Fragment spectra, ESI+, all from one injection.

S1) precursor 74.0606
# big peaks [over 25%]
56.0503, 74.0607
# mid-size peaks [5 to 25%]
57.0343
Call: Ion formula probably C3H8NO+. The spectrum may be mixed. Eluted at 4 s. Collision energy 35.
Candidates for C3H7NO [M+H]+, with the chance of each: 0.15 2-aminoprop-2-en-1-ol, C=C(N)CO; 0.11 N-Methylacetamide, CNC(C)=O; 0.09 Propanamide, CCC(N)=O; 0.08 3-aminoprop-2-en-1-ol, NC=CCO; 0.07 Aminoacetone, CC(=O)CN; 0.50 not listed
Assigned peaks: 56.0503 = C3H6N+ (loss of H2O); 57.0343 = C3H5O+ (loss of NH3); 74.0607 = precursor

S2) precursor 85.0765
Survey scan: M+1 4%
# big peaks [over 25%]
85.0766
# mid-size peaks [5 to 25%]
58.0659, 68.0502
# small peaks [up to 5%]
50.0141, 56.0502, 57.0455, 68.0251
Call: Losses from the precursor: NH3 to 68.0502, HCN to 58.0659. Eluted at 4 s. Collision energy 35.

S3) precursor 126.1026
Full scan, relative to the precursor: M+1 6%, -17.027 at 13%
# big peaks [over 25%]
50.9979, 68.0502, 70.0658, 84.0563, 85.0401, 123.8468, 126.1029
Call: Ion formula probably C6H12N3+. Eluted at 5 s. Collision energy 35.
Candidates, with the chance of each: 0.06 4-propan-2-yl-1H-1,2,4-triazine, CC(C)N1C=CNN=C1 as [M+H]+; 0.04 1-methyl-1-propyltriazol-1-ium, CCC[N+]1(C)C=CN=N1 as [M]+; 0.90 not listed
Assigned peaks: 68.0502 = C4H6N+ (loss of C2H6N2); 70.0658 = C4H8N+ (loss of C2H4N2); 84.0563 = C3H6N3+ (loss of C3H6); 126.1029 = precursor

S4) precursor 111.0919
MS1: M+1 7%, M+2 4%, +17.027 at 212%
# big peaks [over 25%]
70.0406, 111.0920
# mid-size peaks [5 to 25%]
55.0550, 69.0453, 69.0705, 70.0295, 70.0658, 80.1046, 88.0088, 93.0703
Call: Ion formula probably C6H11N2+. This scan alone may not settle the call. Eluted at 5 s. Collision energy 35.

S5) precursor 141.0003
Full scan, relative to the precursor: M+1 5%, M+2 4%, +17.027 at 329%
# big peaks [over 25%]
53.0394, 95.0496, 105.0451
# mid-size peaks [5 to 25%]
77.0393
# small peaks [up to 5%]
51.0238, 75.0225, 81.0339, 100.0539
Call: The ion is C6H5O2S+. Much of the strong signal is not assigned to this ion. Eluted at 6 s. Collision energy 35.

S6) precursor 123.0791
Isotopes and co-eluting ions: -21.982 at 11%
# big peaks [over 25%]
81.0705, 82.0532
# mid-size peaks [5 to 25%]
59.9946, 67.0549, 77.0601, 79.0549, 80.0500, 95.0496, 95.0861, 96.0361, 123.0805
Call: The ion is C8H11O+. Eluted at 6 s. Collision energy 35.

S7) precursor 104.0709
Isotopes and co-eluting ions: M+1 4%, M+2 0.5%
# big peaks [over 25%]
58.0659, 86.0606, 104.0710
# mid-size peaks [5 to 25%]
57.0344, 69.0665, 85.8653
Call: [M+H]+ of C4H9NO2; a weak lead is 3-aminoisobutanoic acid, CC(CN)C(=O)O or something close to it. Eluted at 57 s. Collision energy 35.
Candidates for C4H9NO2 [M+H]+, with the chance of each: 0.34 3-aminoisobutanoic acid, CC(CN)C(=O)O; 0.66 not listed
Assigned peaks: 57.0344 = C3H5O+ (loss of CH5NO); 58.0659 = C3H8N+ (loss of CH2O2); 86.0606 = C4H8NO+ (loss of H2O); 104.0710 = precursor

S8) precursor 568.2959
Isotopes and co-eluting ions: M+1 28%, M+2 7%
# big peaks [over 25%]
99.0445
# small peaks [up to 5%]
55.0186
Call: C25H46NO13+; most likely C25H42O13 as [M+NH4]+. No structure assigned. Eluted at 68 s. Collision energy 35.
Assigned peaks: 55.0186 = C3H3O+; 99.0445 = C5H7O2+

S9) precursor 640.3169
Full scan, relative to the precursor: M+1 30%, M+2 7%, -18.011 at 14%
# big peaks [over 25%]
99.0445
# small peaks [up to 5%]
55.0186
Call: C28H50NO15+; most likely C28H46O15 as [M+NH4]+. No structure assigned. Eluted at 70 s. Collision energy 35.
Assigned peaks: 55.0186 = C3H3O+; 99.0445 = C5H7O2+

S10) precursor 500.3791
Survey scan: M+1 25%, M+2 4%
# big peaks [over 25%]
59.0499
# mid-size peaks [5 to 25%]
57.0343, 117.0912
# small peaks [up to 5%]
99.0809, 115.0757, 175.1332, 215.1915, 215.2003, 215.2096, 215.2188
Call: Likely PPG (8), CC(O)COC(C)COC(C)COC(C)COC(C)COC(C)COC(C)COC(C)CO (C24H50O9, [M+NH4]+). Eluted at 74 s. Collision energy 35.
Candidates for C24H50O9 [M+NH4]+, with the chance of each: 0.71 PPG (8), CC(O)COC(C)COC(C)COC(C)COC(C)COC(C)COC(C)COC(C)CO; 0.06 CC(O)COC(C)COC(C)COC(C)COCC(C)OCC(C)OCC(C)OCC(C)O; 0.23 not listed
Assigned peaks: 57.0343 = C3H5O+; 59.0499 = C3H7O+; 117.0912 = C6H13O2+

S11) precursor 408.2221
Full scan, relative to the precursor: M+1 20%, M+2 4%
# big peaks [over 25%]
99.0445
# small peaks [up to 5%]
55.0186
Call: [M+NH4]+ of C18H30O9; best candidate, uncertain: C=CC(=O)OCCOCCOCCOCCOCCOCCOC(=O)C=C. Eluted at 74 s. Collision energy 35.
Candidates for C18H30O9 [M+NH4]+, with the chance of each: 0.63 C=CC(=O)OCCOCCOCCOCCOCCOCCOC(=O)C=C; 0.05 C=CC(=O)OC(C)OCCOCCOCCOCCOC(C)OC(=O)C=C; 0.32 not listed
Assigned peaks: 55.0186 = C3H3O+; 99.0445 = C5H7O2+

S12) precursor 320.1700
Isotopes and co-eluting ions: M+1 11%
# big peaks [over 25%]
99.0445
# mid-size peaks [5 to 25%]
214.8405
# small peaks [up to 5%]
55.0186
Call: [M+NH4]+ of C14H22O7; best candidate, uncertain: Tetraethylene glycol diacrylate, C=CC(=O)OCCOCCOCCOCCOC(=O)C=C. Eluted at 75 s. Collision energy 35.
Candidates for C14H22O7 [M+NH4]+, with the chance of each: 0.69 Tetraethylene glycol diacrylate, C=CC(=O)OCCOCCOCCOCCOC(=O)C=C; 0.31 not listed
Assigned peaks: 55.0186 = C3H3O+; 99.0445 = C5H7O2+

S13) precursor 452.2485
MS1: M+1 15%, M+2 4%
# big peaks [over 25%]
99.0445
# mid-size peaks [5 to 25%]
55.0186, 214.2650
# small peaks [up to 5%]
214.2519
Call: Likely C=CC(=O)OCCOCCOCCOCCOCCOCCOCCOC(=O)C=C (C20H34O10, [M+NH4]+). Eluted at 75 s. Collision energy 35.
Candidates for C20H34O10 [M+NH4]+, with the chance of each: 0.74 C=CC(=O)OCCOCCOCCOCCOCCOCCOCCOC(=O)C=C; 0.26 not listed
Assigned peaks: 55.0186 = C3H3O+; 99.0445 = C5H7O2+ (*CCOC(=O)C=C)

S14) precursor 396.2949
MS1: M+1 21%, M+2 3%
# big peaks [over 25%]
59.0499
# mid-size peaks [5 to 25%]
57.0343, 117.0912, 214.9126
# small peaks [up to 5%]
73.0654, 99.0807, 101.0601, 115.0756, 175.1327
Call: Ion formula probably C19H42NO7+. The call may need more than this one scan. Eluted at 76 s. Collision energy 35.
Assigned peaks: 57.0343 = C3H5O+; 59.0499 = C3H7O+; 115.0756 = C6H11O2+; 117.0912 = C6H13O2+

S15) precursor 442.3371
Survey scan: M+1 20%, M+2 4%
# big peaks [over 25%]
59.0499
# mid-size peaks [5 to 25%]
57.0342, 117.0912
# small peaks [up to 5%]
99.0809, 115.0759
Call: Likely PPG (7), CC(O)COC(C)COC(C)COC(C)COC(C)COC(C)COC(C)CO (C21H44O8, [M+NH4]+). Class: Organooxygen compounds. Eluted at 76 s. Collision energy 35.
Candidates for C21H44O8 [M+NH4]+, with the chance of each: 0.83 PPG (7), CC(O)COC(C)COC(C)COC(C)COC(C)COC(C)COC(C)CO; 0.03 CC(O)COCC(C)OCC(C)OCC(C)OCC(C)OCC(C)OCC(C)O; 0.14 not listed
Assigned peaks: 57.0342 = C3H5O+; 59.0499 = C3H7O+; 117.0912 = C6H13O2+

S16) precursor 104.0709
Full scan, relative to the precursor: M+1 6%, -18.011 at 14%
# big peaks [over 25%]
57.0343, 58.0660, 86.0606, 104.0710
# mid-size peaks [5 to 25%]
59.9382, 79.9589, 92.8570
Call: [M+H]+ of C4H9NO2; a weak lead is 3-aminoisobutanoic acid, CC(CN)C(=O)O or something close to it. Eluted at 77 s. Collision energy 35.
Candidates for C4H9NO2 [M+H]+, with the chance of each: 0.34 3-aminoisobutanoic acid, CC(CN)C(=O)O; 0.66 not listed
Assigned peaks: 57.0343 = C3H5O+ (loss of CH5NO); 58.0660 = C3H8N+ (loss of CH2O2); 86.0606 = C4H8NO+ (loss of H2O); 104.0710 = precursor

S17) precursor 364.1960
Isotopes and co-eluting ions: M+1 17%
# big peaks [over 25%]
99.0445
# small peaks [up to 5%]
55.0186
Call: Likely C=CC(=O)OCCOCCOCCOCCOCCOC(=O)C=C (C16H26O8, [M+NH4]+). Eluted at 77 s. Collision energy 35.
Candidates for C16H26O8 [M+NH4]+, with the chance of each: 0.77 C=CC(=O)OCCOCCOCCOCCOCCOC(=O)C=C; 0.23 not listed
Assigned peaks: 55.0186 = C3H3O+; 99.0445 = C5H7O2+ (*CCOC(=O)C=C)

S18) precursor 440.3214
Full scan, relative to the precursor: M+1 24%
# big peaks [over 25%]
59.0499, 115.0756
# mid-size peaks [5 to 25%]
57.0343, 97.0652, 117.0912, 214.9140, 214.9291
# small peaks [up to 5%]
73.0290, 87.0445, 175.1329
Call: Ion formula probably C21H46NO8+. Eluted at 79 s. Collision energy 35.
Assigned peaks: 57.0343 = C3H5O+; 59.0499 = C3H7O+; 97.0652 = C6H9O+; 115.0756 = C6H11O2+; 117.0912 = C6H13O2+

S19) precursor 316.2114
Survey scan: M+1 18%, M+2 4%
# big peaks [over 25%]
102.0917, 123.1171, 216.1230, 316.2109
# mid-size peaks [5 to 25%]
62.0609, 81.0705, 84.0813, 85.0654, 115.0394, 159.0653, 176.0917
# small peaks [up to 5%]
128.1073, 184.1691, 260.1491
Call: [M+H]+ of C16H29NO5; best candidate, uncertain: COC(=O)CCC(=O)OCCN1C(C)(C)CC(O)CC1(C)C. Class: Fatty Acyls. Eluted at 83 s. Collision energy 35.
Candidates for C16H29NO5 [M+H]+, with the chance of each: 0.62 COC(=O)CCC(=O)OCCN1C(C)(C)CC(O)CC1(C)C; 0.07 C=C(CC(=O)OC)OOCCN1C(C)(C)CC(O)CC1(C)C; 0.05 COC(=O)CCC(=O)OCCN1C(C)(C)CCC(O)C1(C)C; 0.26 not listed
Assigned peaks: 62.0609 = C2H8NO+; 81.0705 = C6H9+; 84.0813 = C5H10N+; 85.0654 = C5H9O+; 102.0917 = C5H12NO+; 115.0394 = C5H7O3+; 123.1171 = C9H15+; 128.1073 = C7H14NO+; 159.0653 = C7H11O4+; 176.0917 = C7H14NO4+; 216.1230 = C10H18NO4+; 316.2109 = precursor

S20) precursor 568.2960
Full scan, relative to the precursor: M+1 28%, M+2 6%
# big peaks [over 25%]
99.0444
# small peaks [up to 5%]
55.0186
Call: C25H46NO13+; most likely C25H42O13 as [M+NH4]+. No structure assigned. Eluted at 89 s. Collision energy 35.
Assigned peaks: 55.0186 = C3H3O+; 99.0444 = C5H7O2+

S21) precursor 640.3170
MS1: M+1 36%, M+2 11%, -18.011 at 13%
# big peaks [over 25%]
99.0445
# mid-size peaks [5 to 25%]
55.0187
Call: C28H50NO15+; most likely C28H46O15 as [M+NH4]+. No structure assigned. Eluted at 90 s. Collision energy 35.
Assigned peaks: 55.0187 = C3H3O+; 99.0445 = C5H7O2+

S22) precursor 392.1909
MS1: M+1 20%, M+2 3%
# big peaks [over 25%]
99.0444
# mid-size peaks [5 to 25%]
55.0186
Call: C17H30NO9+; most likely C17H26O9 as [M+NH4]+. No structure assigned. Eluted at 93 s. Collision energy 35.
Candidates for C17H26O9 [M+NH4]+, with the chance of each: 0.17 C=CC(=O)OCCOCCOCCOCCOC(=O)CCOC(=O)C=C (in silico); 0.83 not listed
Assigned peaks: 55.0186 = C3H3O+; 99.0444 = C5H7O2+

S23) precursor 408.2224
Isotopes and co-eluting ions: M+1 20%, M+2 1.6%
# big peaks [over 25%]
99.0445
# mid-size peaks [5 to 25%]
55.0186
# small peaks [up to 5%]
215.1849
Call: [M+NH4]+ of C18H30O9; best candidate, uncertain: C=CC(=O)OCCOCCOCCOCCOCCOCCOC(=O)C=C. Class: Carboxylic acids and derivatives. Eluted at 95 s. Collision energy 35.
Candidates for C18H30O9 [M+NH4]+, with the chance of each: 0.63 C=CC(=O)OCCOCCOCCOCCOCCOCCOC(=O)C=C; 0.05 C=CC(=O)OC(C)OCCOCCOCCOCCOC(C)OC(=O)C=C; 0.32 not listed
Assigned peaks: 55.0186 = C3H3O+; 99.0445 = C5H7O2+

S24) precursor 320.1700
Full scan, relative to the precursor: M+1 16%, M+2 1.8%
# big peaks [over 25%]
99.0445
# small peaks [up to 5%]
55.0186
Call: Likely Tetraethylene glycol diacrylate, C=CC(=O)OCCOCCOCCOCCOC(=O)C=C (C14H22O7, [M+NH4]+). Eluted at 95 s. Collision energy 35.
Candidates for C14H22O7 [M+NH4]+, with the chance of each: 0.74 Tetraethylene glycol diacrylate, C=CC(=O)OCCOCCOCCOCCOC(=O)C=C; 0.26 not listed
Assigned peaks: 99.0445 = C5H7O2+ (*CCOC(=O)C=C)

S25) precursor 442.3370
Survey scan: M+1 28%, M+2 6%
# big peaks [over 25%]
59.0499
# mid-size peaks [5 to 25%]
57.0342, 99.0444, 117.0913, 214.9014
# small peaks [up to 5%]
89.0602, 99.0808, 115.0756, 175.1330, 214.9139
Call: Likely PPG (7), CC(O)COC(C)COC(C)COC(C)COC(C)COC(C)COC(C)CO (C21H44O8, [M+NH4]+). Eluted at 96 s. Collision energy 35.
Candidates for C21H44O8 [M+NH4]+, with the chance of each: 0.82 PPG (7), CC(O)COC(C)COC(C)COC(C)COC(C)COC(C)COC(C)CO; 0.03 CC(O)COCC(C)OCC(C)OCC(C)OCC(C)OCC(C)OCC(C)O; 0.15 not listed
Assigned peaks: 57.0342 = C3H5O+; 59.0499 = C3H7O+; 99.0444 = C5H7O2+; 117.0913 = C6H13O2+

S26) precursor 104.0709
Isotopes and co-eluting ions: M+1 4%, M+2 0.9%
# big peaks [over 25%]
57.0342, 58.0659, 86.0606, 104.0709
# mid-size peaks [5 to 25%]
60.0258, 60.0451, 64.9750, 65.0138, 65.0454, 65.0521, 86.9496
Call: [M+H]+ of C4H9NO2; a weak lead is 3-aminoisobutanoic acid, CC(CN)C(=O)O or something close to it. Eluted at 97 s. Collision energy 35.
Candidates for C4H9NO2 [M+H]+, with the chance of each: 0.33 3-aminoisobutanoic acid, CC(CN)C(=O)O; 0.67 not listed
Assigned peaks: 57.0342 = C3H5O+ (loss of CH5NO); 58.0659 = C3H8N+ (loss of CH2O2); 60.0451 = C2H6NO+ (loss of C2H4O); 86.0606 = C4H8NO+ (loss of H2O); 104.0709 = precursor

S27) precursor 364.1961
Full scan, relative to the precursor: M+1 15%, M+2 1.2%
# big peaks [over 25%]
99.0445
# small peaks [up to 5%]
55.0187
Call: Likely C=CC(=O)OCCOCCOCCOCCOCCOC(=O)C=C (C16H26O8, [M+NH4]+). Eluted at 97 s. Collision energy 35.
Candidates for C16H26O8 [M+NH4]+, with the chance of each: 0.74 C=CC(=O)OCCOCCOCCOCCOCCOC(=O)C=C; 0.26 not listed
Assigned peaks: 55.0187 = C3H3O+; 99.0445 = C5H7O2+ (*CCOC(=O)C=C)

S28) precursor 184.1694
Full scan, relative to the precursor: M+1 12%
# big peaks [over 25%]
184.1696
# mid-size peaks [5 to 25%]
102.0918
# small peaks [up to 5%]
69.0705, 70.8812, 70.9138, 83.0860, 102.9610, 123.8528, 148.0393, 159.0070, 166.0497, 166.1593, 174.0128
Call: C11H22NO+; most likely C11H21NO as [M+H]+. No structure assigned. Eluted at 104 s. Collision energy 35.
Candidates for C11H21NO [M+H]+, with the chance of each: 0.05 N-cyclohexylpentanamide, CCCCC(=O)NC1CCCCC1; 0.04 N-cyclohexyl-3-methylbutanamide, CC(C)CC(=O)NC1CCCCC1; 0.03 N-cyclohexyl-2-methylbutanamide, CCC(C)C(=O)NC1CCCCC1; 0.88 not listed
Assigned peaks: 83.0860 = C6H11+; 102.0918 = C5H12NO+ (loss of C6H10); 166.1593 = C11H20N+ (loss of H2O); 184.1696 = precursor

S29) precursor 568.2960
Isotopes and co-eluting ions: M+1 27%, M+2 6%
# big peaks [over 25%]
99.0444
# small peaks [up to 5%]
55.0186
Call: C25H46NO13+; most likely C25H42O13 as [M+NH4]+. No structure assigned. Eluted at 109 s. Collision energy 35.
Assigned peaks: 55.0186 = C3H3O+; 99.0444 = C5H7O2+

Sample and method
Mass spectrometer: Q Exactive
Preparation in this study: Cells on glass fiber filters extracted with 40:40:20 methanol:acetonitrile:water with 0.01% formic acid, dried, reconstituted in water; HILIC (SeQuant ZIC-pHILIC) LC-MS on Q Exactive HF-X, polarity switching, 60-900 m/z.
Method: HILIC positive mode
Run type: pooled QC
Sample metadata: material: Bacterial cells; chromatography: HILIC; SeQuant ZIC- pHILIC (150 x 2.1mm,5um)
Title: Homarine catabolism: Ruegeria pomeroyi DSS-3 comparative metabolomics under homarine and glucose supported growth
